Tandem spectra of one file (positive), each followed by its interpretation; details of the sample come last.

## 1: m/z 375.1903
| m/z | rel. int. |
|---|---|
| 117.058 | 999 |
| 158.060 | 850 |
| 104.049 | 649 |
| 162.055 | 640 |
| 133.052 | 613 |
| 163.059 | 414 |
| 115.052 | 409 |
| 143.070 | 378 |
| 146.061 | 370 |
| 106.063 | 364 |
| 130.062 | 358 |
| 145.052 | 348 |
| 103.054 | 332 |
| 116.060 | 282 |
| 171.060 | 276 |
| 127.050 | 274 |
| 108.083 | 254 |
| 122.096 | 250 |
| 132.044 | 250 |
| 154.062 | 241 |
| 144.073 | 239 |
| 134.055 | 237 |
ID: Low-mass fragments fit 143.070 C7H11O3+, 122.096 C8H12N+, 104.049 C7H6N+, 103.054 C8H7+. Observed at 819 s.

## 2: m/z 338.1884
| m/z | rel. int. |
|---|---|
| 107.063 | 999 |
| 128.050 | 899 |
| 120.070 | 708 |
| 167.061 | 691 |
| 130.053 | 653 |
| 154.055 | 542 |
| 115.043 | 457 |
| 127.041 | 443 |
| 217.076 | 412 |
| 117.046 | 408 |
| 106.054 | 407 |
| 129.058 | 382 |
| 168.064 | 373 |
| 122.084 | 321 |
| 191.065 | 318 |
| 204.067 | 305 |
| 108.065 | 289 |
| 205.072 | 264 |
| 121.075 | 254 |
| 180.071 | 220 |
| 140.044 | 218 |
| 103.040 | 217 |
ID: No confident match or formula. Observed at 825 s.

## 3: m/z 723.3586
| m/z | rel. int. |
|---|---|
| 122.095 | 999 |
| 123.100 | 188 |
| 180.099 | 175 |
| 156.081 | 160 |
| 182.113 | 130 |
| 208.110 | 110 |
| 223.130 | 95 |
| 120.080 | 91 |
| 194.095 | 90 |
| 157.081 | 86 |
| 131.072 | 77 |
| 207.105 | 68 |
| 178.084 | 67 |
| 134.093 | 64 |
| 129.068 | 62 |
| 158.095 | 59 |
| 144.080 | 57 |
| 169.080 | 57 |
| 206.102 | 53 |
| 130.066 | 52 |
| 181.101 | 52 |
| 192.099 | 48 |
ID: Best ion formula, uncertain: C42H51N4O5S+. Class: Vobasan alkaloids. Observed at 810 s.
Peaks:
  m/z 208.110 C7H18N3O2S+
  m/z 206.102 C8H16NO5+
  m/z 182.113 C5H16N3O4+
  m/z 169.080 C4H13N2O5+
  m/z 156.081 C11H10N+
  m/z 144.080 C10H10N+
  m/z 134.093 C4H12N3O2+
  m/z 122.095 C8H12N+
  m/z 120.080 C8H10N+
Ranked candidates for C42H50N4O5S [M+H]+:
  theionbrunonine C, CC=C1CN(C)C2Cc3c([nH]c4ccccc34)C(SC3CC4C(=CC)C[N+](C)([O-])C(Cc5c3[nH]c3ccccc53)C4C(=O)OC)CC1C2C(=O)OC (0.20)
  CC=C1CN(C)C2Cc3c([nH]c4ccccc34)C(S(=O)C3CC4C(=CC)CN(C)C(Cc5c3[nH]c3ccccc53)C4C(=O)OC)CC1C2C(=O)OC (in silico) (0.04)
  CC=C1CN(C)C2Cc3c([nH]c4ccccc34)C(SC3CC4C(C(=O)OC)C(Cc5c3[nH]c3ccccc53)N(C)CC43OC3C)CC1C2C(=O)OC (in silico) (0.04)
  other (0.72)

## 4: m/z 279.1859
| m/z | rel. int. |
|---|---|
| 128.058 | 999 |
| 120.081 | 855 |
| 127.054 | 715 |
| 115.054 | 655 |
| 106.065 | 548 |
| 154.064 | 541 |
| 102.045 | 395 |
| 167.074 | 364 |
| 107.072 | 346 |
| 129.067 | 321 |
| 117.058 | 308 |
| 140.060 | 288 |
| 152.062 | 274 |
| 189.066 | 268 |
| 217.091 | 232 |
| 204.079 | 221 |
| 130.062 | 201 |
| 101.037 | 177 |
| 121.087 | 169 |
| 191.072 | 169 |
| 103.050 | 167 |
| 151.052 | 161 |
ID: Ion C19H23N2+, likely [M+H]+ of C19H22N2; structure open. This scan alone may not settle the call. Observed at 814 s.
Peaks:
  m/z 191.072 C14H9N+•
  m/z 154.064 C11H8N+
  m/z 152.062 C12H8+•
  m/z 127.054 C10H7+
  m/z 120.081 C8H10N+
  m/z 115.054 C9H7+
  m/z 107.072 C7H9N+•
  m/z 106.065 C7H8N+
  m/z 102.045 C8H6+•
Ranked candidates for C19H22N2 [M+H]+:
  sarpagan, CC=C1CN2C3CC1C(C)C2Cc1c3[nH]c2ccccc12 (0.26)
  CCC1=CC2CC3c4[nH]c5ccccc5c4CCN(C2)C13 (0.05)
  Pericine, C=C1c2[nH]c3ccccc3c2CCN2CCC1C(=CC)C2 (0.03)
  other (0.66)

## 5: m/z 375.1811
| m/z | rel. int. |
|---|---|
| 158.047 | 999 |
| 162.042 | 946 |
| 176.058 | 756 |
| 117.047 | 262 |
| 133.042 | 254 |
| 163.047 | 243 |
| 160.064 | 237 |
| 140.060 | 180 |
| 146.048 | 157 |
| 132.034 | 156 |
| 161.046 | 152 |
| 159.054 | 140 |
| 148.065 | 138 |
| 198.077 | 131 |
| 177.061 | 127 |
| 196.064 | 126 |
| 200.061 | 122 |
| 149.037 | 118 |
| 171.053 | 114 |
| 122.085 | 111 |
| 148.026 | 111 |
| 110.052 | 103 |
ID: Unknown. Observed at 823 s.

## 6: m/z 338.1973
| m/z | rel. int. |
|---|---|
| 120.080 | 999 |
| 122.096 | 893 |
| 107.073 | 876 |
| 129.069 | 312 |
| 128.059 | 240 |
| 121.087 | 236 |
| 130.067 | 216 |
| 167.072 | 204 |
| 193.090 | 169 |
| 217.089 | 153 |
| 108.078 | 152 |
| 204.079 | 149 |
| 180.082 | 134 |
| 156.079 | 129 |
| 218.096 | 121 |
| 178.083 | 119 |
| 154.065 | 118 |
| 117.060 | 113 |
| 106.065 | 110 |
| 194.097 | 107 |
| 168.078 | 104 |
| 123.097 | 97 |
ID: Low-mass fragments fit 129.069 C10H9+, 122.096 C8H12N+, 120.080 C8H10N+, 106.065 C7H8N+. Formula candidates: C18H28NO5+ (47% of fragment height). Observed at 813 s.

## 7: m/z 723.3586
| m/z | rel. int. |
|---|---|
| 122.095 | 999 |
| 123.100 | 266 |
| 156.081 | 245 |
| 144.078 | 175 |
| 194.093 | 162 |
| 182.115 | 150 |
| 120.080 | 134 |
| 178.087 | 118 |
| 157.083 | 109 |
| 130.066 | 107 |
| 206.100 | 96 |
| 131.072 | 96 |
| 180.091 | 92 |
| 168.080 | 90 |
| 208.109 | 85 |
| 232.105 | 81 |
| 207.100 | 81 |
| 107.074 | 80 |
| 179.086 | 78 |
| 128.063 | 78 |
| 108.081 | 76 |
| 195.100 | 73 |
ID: Best ion formula, uncertain: C42H51N4O5S+. This scan alone may not settle the call. Observed at 810 s.
Peaks:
  m/z 207.100 C12H15O3+
  m/z 195.100 C11H15O3+
  m/z 194.093 C11H14O3+•
  m/z 182.115 C8H14N4O+•
  m/z 156.081 C11H10N+
  m/z 122.095 C8H12N+
  m/z 120.080 C8H10N+
  m/z 108.081 C7H10N+

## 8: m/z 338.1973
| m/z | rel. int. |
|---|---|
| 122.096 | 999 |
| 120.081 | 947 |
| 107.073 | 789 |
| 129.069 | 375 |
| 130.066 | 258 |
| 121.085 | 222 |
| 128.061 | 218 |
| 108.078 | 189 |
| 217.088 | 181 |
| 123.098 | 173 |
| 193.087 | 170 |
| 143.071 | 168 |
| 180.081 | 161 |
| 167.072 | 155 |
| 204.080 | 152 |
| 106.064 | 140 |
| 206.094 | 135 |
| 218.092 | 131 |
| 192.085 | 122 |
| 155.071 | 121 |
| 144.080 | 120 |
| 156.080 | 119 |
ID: Low-mass fragments fit 129.069 C10H9+, 122.096 C8H12N+, 120.081 C8H10N+. Formula candidates: C18H28NO5+ (47% of fragment height). Observed at 808 s.

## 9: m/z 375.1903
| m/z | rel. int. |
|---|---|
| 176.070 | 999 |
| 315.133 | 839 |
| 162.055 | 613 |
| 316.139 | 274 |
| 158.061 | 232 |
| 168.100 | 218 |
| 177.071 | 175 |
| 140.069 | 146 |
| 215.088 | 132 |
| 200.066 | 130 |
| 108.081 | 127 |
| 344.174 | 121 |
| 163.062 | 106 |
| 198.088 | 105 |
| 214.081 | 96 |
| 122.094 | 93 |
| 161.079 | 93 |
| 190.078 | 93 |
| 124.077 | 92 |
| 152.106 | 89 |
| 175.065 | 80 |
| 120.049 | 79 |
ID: Low-mass fragments fit 152.106 C9H14NO+, 108.081 C7H10N+. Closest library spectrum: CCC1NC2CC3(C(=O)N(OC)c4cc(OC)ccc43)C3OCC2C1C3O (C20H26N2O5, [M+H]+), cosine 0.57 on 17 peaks; too weak to name it. Observed at 819 s.

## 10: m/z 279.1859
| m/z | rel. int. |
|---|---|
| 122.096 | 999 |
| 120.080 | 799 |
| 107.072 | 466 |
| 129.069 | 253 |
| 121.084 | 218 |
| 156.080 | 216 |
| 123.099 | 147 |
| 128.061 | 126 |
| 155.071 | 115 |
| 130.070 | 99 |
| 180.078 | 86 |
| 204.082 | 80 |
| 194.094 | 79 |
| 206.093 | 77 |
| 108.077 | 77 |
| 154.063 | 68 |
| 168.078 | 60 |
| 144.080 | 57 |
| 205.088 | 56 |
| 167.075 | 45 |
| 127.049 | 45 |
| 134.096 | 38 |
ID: Ion C19H23N2+, likely [M+H]+ of C19H22N2; structure open. Observed at 814 s.
Peaks:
  m/z 156.080 C11H10N+
  m/z 144.080 C10H10N+
  m/z 129.069 C10H9+
  m/z 128.061 C10H8+•
  m/z 122.096 C8H12N+
  m/z 120.080 C8H10N+
  m/z 107.072 C7H9N+•
Ranked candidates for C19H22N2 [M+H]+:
  sarpagan, CC=C1CN2C3CC1C(C)C2Cc1c3[nH]c2ccccc12 (0.15)
  CCC1=CC2CC3c4[nH]c5ccccc5c4CCN(C2)C13 (0.05)
  Pericine, C=C1c2[nH]c3ccccc3c2CCN2CCC1C(=CC)C2 (0.03)
  other (0.77)

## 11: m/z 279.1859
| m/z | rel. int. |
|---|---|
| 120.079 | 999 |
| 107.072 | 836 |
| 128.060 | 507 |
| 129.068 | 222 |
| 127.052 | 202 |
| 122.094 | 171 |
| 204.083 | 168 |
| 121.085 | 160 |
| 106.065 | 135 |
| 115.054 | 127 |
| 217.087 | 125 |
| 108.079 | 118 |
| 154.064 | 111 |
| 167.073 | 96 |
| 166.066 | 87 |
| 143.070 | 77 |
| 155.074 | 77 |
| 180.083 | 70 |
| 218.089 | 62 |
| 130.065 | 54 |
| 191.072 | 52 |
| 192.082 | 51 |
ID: Ion C19H23N2+, likely [M+H]+ of C19H22N2; structure open. This scan alone may not settle the call. Observed at 814 s.
Peaks:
  m/z 154.064 C11H8N+
  m/z 120.079 C8H10N+
  m/z 115.054 C9H7+
  m/z 107.072 C7H9N+•
  m/z 106.065 C7H8N+
Ranked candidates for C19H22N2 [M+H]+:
  sarpagan, CC=C1CN2C3CC1C(C)C2Cc1c3[nH]c2ccccc12 (0.26)
  CCC1=CC2CC3c4[nH]c5ccccc5c4CCN(C2)C13 (0.05)
  Pericine, C=C1c2[nH]c3ccccc3c2CCN2CCC1C(=CC)C2 (0.03)
  other (0.66)

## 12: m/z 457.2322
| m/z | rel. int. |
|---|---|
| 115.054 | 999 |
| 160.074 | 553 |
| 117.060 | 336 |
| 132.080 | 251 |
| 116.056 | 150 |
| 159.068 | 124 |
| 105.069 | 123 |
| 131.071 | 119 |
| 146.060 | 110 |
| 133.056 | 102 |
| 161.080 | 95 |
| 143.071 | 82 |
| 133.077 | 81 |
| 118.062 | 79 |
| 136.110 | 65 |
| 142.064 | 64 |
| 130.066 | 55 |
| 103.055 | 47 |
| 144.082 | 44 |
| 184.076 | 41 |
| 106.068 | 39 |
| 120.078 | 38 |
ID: Low-mass fragments fit 132.080 C9H10N+, 115.054 C9H7+. Observed at 820 s.

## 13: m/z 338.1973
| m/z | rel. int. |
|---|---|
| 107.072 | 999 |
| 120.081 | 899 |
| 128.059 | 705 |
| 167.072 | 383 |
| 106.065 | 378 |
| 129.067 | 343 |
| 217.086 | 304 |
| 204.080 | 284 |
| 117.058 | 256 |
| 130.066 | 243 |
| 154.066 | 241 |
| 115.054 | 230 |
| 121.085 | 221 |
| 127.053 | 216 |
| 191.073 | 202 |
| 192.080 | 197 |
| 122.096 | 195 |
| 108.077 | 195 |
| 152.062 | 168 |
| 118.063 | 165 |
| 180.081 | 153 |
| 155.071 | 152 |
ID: Low-mass fragments fit 122.096 C8H12N+, 120.081 C8H10N+, 115.054 C9H7+, 106.065 C7H8N+. Observed at 808 s.

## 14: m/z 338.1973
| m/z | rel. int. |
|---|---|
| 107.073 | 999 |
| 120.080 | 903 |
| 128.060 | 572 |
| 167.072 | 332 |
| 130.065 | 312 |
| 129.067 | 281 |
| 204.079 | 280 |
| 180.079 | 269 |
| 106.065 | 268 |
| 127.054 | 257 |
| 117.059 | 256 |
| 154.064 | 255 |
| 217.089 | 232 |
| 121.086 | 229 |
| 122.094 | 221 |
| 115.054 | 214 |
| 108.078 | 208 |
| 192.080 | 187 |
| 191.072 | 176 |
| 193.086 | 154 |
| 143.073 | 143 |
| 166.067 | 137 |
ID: Low-mass fragments fit 130.065 C9H8N+, 127.054 C10H7+, 120.080 C8H10N+, 115.054 C9H7+, 106.065 C7H8N+. Observed at 813 s.

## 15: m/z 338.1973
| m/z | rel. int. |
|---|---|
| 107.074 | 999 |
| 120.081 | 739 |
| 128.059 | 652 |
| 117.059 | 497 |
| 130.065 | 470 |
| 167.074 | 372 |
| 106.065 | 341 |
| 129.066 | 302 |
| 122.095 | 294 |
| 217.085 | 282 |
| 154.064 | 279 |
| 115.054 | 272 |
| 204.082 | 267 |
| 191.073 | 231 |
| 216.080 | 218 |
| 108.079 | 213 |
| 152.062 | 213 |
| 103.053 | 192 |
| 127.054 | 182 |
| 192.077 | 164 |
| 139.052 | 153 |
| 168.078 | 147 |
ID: Low-mass fragments fit 130.065 C9H8N+, 127.054 C10H7+, 115.054 C9H7+, 106.065 C7H8N+. Observed at 818 s.

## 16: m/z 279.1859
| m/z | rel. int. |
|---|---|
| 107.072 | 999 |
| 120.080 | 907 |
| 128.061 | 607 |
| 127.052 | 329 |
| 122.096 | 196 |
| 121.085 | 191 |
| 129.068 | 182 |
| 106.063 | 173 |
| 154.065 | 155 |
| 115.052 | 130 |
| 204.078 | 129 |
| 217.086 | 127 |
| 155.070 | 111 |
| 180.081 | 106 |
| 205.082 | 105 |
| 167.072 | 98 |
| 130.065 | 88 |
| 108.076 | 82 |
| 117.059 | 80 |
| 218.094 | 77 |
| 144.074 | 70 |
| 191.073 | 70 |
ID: Ion C19H23N2+, likely [M+H]+ of C19H22N2; structure open. This scan alone may not settle the call. Observed at 809 s.
Peaks:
  m/z 180.081 C13H10N+
  m/z 154.065 C11H8N+
  m/z 128.061 C10H8+•
  m/z 122.096 C8H12N+
  m/z 120.080 C8H10N+
  m/z 107.072 C7H9N+•
Ranked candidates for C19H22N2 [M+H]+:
  sarpagan, CC=C1CN2C3CC1C(C)C2Cc1c3[nH]c2ccccc12 (0.26)
  CCC1=CC2CC3c4[nH]c5ccccc5c4CCN(C2)C13 (0.05)
  Pericine, C=C1c2[nH]c3ccccc3c2CCN2CCC1C(=CC)C2 (0.03)
  other (0.66)

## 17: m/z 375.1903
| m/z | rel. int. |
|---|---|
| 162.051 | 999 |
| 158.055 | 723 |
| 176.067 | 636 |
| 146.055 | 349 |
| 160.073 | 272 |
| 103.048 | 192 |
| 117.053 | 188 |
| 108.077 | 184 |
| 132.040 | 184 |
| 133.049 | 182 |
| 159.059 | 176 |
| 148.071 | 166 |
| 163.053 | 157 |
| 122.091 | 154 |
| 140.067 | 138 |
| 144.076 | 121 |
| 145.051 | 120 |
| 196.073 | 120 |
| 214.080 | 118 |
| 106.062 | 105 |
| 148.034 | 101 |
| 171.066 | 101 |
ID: Low-mass fragments fit 171.066 C9H7N4+, 144.076 C5H10N3O2+, 133.049 C5H9O4+. Observed at 828 s.

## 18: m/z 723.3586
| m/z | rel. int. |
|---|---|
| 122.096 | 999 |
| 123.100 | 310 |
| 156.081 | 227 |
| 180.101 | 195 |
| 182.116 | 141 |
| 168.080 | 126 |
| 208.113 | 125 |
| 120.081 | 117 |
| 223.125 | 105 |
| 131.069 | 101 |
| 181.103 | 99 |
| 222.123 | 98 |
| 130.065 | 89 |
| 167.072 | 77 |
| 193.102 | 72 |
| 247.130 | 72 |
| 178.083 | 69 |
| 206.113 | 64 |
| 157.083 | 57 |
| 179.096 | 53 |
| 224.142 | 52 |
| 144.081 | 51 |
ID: [M+H]+ of C42H50N4O5S; a weak lead is theionbrunonine C, CC=C1CN(C)C2Cc3c([nH]c4ccccc34)C(SC3CC4C(=CC)C[N+](C)([O-])C(Cc5c3[nH]c3ccccc53)C4C(=O)OC)CC1C2C(=O)OC or something close to it. Class: Vobasan alkaloids. Observed at 815 s.
Peaks:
  m/z 223.125 C12H19N2S+
  m/z 222.123 C11H16N3O2+
  m/z 206.113 C7H16N3O4+
  m/z 182.116 C10H16NO2+
  m/z 181.103 C11H17S+
  m/z 180.101 C10H14NO2+
  m/z 179.096 C5H15N4OS+
  m/z 144.081 C10H10N+
  m/z 130.065 C9H8N+
  m/z 122.096 C8H12N+
  m/z 120.081 C8H10N+
Ranked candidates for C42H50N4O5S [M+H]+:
  theionbrunonine C, CC=C1CN(C)C2Cc3c([nH]c4ccccc34)C(SC3CC4C(=CC)C[N+](C)([O-])C(Cc5c3[nH]c3ccccc53)C4C(=O)OC)CC1C2C(=O)OC (0.22)
  CC=C1CN(C)C2Cc3c([nH]c4ccccc34)C(S(=O)C3CC4C(=CC)CN(C)C(Cc5c3[nH]c3ccccc53)C4C(=O)OC)CC1C2C(=O)OC (in silico) (0.03)
  other (0.75)

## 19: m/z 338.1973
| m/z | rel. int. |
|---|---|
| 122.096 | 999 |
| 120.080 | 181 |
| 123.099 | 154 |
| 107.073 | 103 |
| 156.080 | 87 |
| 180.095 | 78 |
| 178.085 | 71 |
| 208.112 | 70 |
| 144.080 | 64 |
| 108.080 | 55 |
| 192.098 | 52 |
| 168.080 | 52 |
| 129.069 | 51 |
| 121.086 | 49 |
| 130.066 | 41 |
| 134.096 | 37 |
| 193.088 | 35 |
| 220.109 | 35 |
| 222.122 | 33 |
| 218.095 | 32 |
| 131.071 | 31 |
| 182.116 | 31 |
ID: Low-mass fragments fit 144.080 C10H10N+, 122.096 C8H12N+, 120.080 C8H10N+, 108.080 C7H10N+. Formula candidates: C18H28NO5+ (64% of fragment height). Observed at 813 s.

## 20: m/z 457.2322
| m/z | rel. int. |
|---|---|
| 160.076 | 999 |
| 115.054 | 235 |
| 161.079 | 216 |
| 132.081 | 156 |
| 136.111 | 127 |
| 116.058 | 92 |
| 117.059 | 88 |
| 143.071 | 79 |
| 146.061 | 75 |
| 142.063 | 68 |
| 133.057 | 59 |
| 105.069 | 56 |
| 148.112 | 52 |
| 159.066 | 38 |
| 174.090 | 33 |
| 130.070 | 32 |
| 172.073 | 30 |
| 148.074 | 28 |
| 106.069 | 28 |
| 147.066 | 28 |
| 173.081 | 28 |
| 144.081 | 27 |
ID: Low-mass fragments fit 148.112 C10H14N+, 115.054 C9H7+, 105.069 C8H9+. Observed at 820 s.

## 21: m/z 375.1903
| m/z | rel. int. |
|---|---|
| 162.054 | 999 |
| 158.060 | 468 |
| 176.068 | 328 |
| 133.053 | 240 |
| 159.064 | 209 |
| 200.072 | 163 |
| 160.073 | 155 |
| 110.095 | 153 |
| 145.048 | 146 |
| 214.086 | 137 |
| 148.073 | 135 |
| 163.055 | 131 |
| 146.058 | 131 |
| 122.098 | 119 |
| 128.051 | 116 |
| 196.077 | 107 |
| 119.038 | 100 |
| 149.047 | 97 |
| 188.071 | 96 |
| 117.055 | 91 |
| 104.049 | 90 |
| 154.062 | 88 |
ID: Low-mass fragments fit 104.049 C7H6N+. Observed at 819 s.

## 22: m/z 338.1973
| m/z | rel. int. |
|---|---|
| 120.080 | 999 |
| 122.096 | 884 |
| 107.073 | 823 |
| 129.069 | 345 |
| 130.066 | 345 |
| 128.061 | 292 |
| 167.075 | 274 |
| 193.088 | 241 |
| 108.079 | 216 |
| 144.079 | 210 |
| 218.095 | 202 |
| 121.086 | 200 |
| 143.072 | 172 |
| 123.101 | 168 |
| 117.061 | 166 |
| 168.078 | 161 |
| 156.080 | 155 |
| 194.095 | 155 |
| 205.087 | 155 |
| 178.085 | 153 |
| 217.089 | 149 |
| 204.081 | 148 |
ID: Low-mass fragments fit 129.069 C10H9+, 122.096 C8H12N+, 120.080 C8H10N+. Formula candidates: C18H28NO5+ (49% of fragment height). Observed at 818 s.

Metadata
Species: Mostuea brunonis
Instrument: Agilent 6530 QTOF
Preparation in this study: Stem alkaloid extract analysed on an Agilent 6530 QTOF.
Material: stem
Method: Agilent 6530 QTOF
Extract: alkaloid extract
Dataset: Mostuea brunonis stem alkaloid extract
